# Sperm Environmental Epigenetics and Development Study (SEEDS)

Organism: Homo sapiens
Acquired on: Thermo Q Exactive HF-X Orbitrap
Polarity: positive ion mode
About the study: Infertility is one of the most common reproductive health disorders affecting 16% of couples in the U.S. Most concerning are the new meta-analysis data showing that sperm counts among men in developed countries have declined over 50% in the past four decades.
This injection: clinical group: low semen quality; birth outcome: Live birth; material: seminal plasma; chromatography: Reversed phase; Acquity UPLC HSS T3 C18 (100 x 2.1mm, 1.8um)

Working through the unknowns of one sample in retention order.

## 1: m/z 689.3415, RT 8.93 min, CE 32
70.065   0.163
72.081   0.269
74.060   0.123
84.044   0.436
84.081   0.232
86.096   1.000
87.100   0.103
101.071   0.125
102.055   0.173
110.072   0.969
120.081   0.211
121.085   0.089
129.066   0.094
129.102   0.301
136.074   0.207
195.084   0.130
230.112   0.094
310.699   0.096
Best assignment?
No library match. No confident formula. By mass alone: 129.102 C6H13N2O+, 129.066 C5H9N2O2+, 120.081 C8H10N+, 110.072 C5H8N3+, 102.055 C4H8NO2+, 101.071 C4H9N2O+, 86.096 C5H12N+, 84.081 C5H10N+, 84.044 C4H6NO+, 74.060 C3H8NO+, 72.081 C4H10N+, 70.065 C4H8N+. Often a marker: 120.081 (phenylalanine immonium), 110.072 (histidine immonium), 86.096 (leucine or isoleucine immonium); isomers are possible.

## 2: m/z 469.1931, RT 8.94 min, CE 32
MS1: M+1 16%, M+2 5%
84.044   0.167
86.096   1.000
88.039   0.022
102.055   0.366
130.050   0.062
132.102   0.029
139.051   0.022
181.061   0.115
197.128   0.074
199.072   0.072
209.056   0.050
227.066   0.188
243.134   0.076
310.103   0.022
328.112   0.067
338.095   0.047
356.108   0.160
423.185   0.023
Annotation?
Best ion formula, uncertain: C20H29N4O9+.
Annotated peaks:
  84.044: C4H6NO+
  86.096: C5H12N+
  102.055: C4H8NO2+
  130.050: C5H8NO3+
  181.061: C8H9N2O3+
  197.128: C10H17N2O2+
  199.072: C8H11N2O4+
  209.056: C9H9N2O4+
  227.066: C9H11N2O5+
  243.134: C11H19N2O4+
  356.108: C14H18N3O8+

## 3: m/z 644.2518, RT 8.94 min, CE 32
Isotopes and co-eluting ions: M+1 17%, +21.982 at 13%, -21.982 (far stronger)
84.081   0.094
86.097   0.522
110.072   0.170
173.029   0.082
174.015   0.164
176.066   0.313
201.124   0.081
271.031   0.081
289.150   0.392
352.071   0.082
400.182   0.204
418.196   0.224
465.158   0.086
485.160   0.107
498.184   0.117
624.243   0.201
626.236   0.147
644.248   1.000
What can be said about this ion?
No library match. No confident formula. By mass alone: 110.072 C5H8N3+, 86.097 C5H12N+, 84.081 C5H10N+. Often a marker: 110.072 (histidine immonium), 86.097 (leucine or isoleucine immonium), 84.081 (lysine or pipecolate immonium); isomers are possible.

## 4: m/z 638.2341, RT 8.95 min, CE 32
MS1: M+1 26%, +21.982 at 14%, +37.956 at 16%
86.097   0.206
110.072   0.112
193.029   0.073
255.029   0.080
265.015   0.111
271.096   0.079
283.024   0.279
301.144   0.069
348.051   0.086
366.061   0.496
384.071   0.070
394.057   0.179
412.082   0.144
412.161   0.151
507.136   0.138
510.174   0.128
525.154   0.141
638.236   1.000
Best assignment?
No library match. No confident formula. By mass alone: 110.072 C5H8N3+, 86.097 C5H12N+. Often a marker: 110.072 (histidine immonium), 86.097 (leucine or isoleucine immonium); isomers are possible.

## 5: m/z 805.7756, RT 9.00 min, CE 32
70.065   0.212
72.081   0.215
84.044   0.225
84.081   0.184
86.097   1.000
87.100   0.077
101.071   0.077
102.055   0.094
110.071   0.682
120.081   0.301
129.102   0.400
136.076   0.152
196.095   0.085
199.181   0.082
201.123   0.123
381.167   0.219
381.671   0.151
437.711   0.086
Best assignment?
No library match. No confident formula. By mass alone: 136.076 C8H10NO+, 129.102 C6H13N2O+, 120.081 C8H10N+, 110.071 C5H8N3+, 102.055 C4H8NO2+, 101.071 C4H9N2O+, 86.097 C5H12N+, 84.081 C5H10N+, 84.044 C4H6NO+, 72.081 C4H10N+, 70.065 C4H8N+. Often a marker: 136.076 (tyrosine immonium), 120.081 (phenylalanine immonium), 110.071 (histidine immonium); isomers are possible. The spectrum may be mixed.

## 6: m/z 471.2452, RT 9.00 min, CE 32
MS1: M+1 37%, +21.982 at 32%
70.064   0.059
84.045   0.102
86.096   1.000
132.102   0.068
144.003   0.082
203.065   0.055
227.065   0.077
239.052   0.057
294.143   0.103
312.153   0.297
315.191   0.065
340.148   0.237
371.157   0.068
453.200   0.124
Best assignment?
Best ion formula, uncertain: C21H35N4O8+.
Annotated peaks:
  70.064: C4H8N+
  84.045: C4H6NO+
  86.096: C5H12N+
  132.102: C6H14NO2+
  203.065: C7H11N2O5+
  315.191: C15H27N2O5+
  371.157: C15H23N4O7+

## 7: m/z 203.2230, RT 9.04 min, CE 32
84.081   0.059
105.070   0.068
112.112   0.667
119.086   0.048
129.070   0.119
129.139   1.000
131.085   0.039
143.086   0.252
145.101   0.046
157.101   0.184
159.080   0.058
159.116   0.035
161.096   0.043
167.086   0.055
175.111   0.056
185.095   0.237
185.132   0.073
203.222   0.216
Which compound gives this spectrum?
Tentatively Spermine, NCCCNCCCCNCCCN (C10H26N4, [M+H]+). The spectrum may be mixed.

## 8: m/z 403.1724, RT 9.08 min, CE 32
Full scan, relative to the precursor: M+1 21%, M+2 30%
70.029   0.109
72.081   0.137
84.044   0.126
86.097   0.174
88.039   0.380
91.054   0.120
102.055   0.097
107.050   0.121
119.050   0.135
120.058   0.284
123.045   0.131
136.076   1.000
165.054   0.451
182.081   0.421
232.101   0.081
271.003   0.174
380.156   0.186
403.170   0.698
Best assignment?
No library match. No confident formula. By mass alone: 136.076 C8H10NO+, 107.050 C7H7O+, 102.055 C4H8NO2+, 91.054 C7H7+, 88.039 C3H6NO2+, 86.097 C5H12N+, 84.044 C4H6NO+, 72.081 C4H10N+. Often a marker: 136.076 (tyrosine immonium), 86.097 (leucine or isoleucine immonium); isomers are possible.
